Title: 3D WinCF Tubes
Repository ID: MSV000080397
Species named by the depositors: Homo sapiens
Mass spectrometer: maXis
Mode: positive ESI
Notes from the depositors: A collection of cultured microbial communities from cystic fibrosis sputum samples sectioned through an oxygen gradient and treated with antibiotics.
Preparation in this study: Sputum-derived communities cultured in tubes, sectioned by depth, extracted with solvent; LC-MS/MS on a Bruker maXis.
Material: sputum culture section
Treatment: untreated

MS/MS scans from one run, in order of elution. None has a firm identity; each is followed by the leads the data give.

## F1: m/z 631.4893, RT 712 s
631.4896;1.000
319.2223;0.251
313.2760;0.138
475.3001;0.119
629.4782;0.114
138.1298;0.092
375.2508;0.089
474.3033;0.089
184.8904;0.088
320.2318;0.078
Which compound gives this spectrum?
Ion formula probably C37H68NaO6+. Another ion of the same compound would help confirm this.

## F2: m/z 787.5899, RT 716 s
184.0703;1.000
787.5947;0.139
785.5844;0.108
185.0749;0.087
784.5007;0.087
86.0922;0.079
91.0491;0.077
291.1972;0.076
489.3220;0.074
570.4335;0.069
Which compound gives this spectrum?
Ion formula probably C43H84N2O8P+. A better scan would help confirm this.

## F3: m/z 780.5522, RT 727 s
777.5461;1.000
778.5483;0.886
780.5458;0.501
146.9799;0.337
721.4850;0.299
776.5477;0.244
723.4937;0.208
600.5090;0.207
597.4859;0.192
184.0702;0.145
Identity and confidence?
Ion formula probably C42H80NNaO8P+.

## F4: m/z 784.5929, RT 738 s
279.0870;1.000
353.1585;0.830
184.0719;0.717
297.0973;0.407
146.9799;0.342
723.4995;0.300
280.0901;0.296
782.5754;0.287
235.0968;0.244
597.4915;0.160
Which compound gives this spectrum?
No confident match or formula.

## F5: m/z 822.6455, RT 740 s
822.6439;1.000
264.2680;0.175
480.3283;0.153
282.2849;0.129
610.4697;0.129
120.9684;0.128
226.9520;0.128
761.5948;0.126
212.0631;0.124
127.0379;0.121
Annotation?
Tentatively the lipid HexCer 40:1;O3 (C46H89NO9, [M+Na]+). Another ion of the same compound would help confirm this. Estimated probability 0.65.
Peak formulas, by exact mass: 127.0379 C6H7O3+; 264.2680 C18H34N+; 480.3283 C25H47NNaO6+; 610.4697 C35H64NO7+; 822.6439 C46H89NNaO9+ precursor

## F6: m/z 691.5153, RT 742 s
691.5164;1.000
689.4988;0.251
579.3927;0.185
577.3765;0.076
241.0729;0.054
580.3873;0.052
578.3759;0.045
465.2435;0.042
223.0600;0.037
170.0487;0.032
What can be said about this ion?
Ion formula probably C39H72NaO8+. Another ion of the same compound would help confirm this.

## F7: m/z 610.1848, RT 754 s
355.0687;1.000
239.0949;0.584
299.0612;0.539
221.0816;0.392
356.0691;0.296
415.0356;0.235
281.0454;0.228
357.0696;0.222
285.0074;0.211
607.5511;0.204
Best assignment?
Reads as siloxane background ion. A better scan would help confirm this. Estimated probability 0.93.

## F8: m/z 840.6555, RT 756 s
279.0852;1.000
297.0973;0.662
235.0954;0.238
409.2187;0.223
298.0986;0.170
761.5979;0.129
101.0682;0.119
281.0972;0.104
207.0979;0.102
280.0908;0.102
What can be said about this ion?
C48H90NO10+; most likely C48H86O10 as [M+NH4]+. No structure assigned. A better scan would help confirm this. Estimated probability 0.71.
Peak formulas, by exact mass: 235.0954 C13H15O4+; 279.0852 C14H15O6+; 281.0972 C21H13O+; 297.0973 C14H17O7+; 409.2187 C22H33O7+

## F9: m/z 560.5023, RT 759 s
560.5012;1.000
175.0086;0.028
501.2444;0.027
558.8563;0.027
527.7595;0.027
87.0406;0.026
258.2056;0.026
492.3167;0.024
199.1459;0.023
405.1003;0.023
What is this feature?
Ion formula C34H67NNaO3+; adduct and structure open. Another ion of the same compound would help confirm this.

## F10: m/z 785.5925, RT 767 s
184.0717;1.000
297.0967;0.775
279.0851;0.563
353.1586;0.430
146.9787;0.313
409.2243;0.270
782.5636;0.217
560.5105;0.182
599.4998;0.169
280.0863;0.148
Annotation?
Unassigned.

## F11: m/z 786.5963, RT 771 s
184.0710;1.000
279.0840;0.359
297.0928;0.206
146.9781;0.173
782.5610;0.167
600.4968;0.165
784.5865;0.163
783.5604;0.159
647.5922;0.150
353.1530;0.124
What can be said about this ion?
Ion formula probably C44H85NO8P+.

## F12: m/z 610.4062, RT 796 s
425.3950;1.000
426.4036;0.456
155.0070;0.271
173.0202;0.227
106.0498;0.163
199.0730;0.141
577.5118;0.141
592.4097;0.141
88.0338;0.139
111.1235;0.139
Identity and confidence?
Tentatively the lipid LPS 24:0 (C30H60NO9P, [M+H]+). Estimated probability 0.54.
Peak formulas, by exact mass: 106.0498 C3H8NO3+; 173.0202 C3H10O6P+; 425.3950 C27H53O3+ (C3H8NO6P lost)

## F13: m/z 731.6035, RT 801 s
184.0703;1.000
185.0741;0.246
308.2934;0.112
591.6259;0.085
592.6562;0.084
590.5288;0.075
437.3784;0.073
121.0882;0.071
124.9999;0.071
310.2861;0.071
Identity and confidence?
Ion formula C41H84N2O6P+; adduct and structure open.

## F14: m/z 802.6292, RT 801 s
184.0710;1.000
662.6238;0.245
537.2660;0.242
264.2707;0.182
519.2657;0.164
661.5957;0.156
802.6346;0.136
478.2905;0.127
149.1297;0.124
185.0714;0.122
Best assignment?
Tentatively the lipid PC 37:1 (C45H88NO8P, [M+H]+).
